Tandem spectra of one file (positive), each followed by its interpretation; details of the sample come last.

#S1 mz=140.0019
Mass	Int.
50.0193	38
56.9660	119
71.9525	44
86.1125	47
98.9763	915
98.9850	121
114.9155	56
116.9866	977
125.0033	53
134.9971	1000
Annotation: Reads as inorganic or metal-containing ion. Estimated probability 0.80. RT 1348 s.

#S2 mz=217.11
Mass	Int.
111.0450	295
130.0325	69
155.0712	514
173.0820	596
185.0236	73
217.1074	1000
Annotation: Fragments with one fitting formula: 155.0712 C8H11O3+. RT 1335 s.

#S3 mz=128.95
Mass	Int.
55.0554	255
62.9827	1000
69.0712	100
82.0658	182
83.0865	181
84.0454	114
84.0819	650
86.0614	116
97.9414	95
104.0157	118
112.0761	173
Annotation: No annotation. RT 1336 s.

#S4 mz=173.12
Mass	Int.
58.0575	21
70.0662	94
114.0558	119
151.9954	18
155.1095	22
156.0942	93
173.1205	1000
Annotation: Unassigned. RT 1344 s.

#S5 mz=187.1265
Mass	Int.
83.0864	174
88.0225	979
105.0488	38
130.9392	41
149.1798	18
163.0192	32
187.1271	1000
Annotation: Fragments with one fitting formula: 83.0864 C6H11+. RT 1345 s.

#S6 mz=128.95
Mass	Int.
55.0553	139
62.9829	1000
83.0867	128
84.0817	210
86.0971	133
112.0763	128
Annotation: Unassigned. RT 1347 s.

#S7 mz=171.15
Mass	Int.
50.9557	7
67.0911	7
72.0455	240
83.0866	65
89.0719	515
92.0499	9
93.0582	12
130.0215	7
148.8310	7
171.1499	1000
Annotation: Fragments with one fitting formula: 89.0719 C3H9N2O+, 83.0866 C6H11+. RT 1334 s.

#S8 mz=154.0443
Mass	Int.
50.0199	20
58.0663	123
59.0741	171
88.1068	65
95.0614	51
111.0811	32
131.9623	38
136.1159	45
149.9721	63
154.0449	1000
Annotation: Fragments with one fitting formula: 95.0614 C5H7N2+. RT 1343 s.

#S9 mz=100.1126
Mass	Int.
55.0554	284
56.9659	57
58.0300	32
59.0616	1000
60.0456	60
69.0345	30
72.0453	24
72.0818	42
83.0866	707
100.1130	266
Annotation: Fragments with one fitting formula: 83.0866 C6H11+. RT 1341 s.

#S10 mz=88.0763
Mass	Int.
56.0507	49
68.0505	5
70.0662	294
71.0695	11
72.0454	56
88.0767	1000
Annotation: Unassigned. RT 1348 s.

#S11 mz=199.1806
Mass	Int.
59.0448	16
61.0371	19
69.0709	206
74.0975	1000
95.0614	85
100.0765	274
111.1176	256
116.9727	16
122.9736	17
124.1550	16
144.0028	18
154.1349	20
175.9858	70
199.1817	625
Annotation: Fragments with one fitting formula: 111.1176 C8H15+, 100.0765 C5H10NO+, 69.0709 C5H9+. RT 1335 s.

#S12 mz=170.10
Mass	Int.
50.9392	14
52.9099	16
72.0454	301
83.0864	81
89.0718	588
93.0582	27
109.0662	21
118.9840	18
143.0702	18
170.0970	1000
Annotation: Fragments with one fitting formula: 83.0864 C6H11+. RT 1353 s.

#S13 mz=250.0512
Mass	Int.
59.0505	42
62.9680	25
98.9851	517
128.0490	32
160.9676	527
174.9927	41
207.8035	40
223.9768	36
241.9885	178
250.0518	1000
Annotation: Reads as inorganic or metal-containing ion. Estimated probability 0.80. RT 1336 s.

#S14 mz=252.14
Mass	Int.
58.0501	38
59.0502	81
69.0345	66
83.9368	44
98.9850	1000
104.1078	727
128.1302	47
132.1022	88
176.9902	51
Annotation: Fragments with one fitting formula: 104.1078 C5H14NO+, 69.0345 C4H5O+. Commonly read as 104.1078 (choline), though other structures fit. RT 1346 s.

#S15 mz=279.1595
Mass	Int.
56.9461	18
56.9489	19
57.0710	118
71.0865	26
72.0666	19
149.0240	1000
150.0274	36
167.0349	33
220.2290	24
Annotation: No annotation. RT 1335 s.

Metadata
Species: Sphingomonas_sp
Acquired on: Q Exactive
Preparation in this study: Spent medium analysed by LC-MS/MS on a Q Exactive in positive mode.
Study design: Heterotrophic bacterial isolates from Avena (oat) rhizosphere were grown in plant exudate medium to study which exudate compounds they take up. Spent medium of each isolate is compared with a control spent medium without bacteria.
Run details: method: Q Exactive, positive mode, LC-MS/MS; material: spent medium; treatment: bacterial isolate incubation in plant exudates; strain: URHD0057
Study: Avena isolates exudates uptake
Accession: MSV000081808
